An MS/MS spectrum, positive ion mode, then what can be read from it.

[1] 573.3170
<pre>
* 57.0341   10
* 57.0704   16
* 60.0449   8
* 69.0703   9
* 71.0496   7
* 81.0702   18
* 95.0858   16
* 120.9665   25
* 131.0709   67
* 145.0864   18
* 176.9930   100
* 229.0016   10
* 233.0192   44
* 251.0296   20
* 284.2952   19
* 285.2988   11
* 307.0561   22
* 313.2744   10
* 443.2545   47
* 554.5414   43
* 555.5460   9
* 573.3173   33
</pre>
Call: C31H45N2O8+; most likely C31H44N2O8 as [M+H]+. No structure assigned. (p = 0.74). It comes off at 448 s.
Peaks:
- 57.0341 C3H5O+
- 57.0704 C4H9+
- 60.0449 C2H6NO+
- 69.0703 C5H9+
- 71.0496 C4H7O+
- 81.0702 C6H9+
- 95.0858 C7H11+
- 131.0709 C6H11O3+
- 145.0864 C7H13O3+
- 251.0296 C10H7N2O6+
- 284.2952 C18H38NO+
- 313.2744 C19H37O3+
- 443.2545 C25H35N2O5+
- 573.3173 C31H45N2O8+ precursor
Ranked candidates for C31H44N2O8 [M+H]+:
- 39% CC1OC(OC2CCC3(C=NCC#N)C4CCC5(C)C(C6=CC(=O)OC6)CCC5(O)C4CCC3(O)C2)CC(O)C1O
- 61% other

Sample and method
Organism or sample type: Mus musculus
Acquired on: Q-Exactive
Preparation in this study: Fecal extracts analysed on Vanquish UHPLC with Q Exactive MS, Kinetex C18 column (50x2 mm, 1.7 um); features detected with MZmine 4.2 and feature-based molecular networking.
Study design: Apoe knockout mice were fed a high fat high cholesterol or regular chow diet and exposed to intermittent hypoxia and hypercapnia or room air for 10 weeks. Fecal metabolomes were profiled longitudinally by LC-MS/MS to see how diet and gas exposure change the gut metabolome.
Genotype: Apoe knockout
Material: feces
Title: ApoEKO IHC mousegut
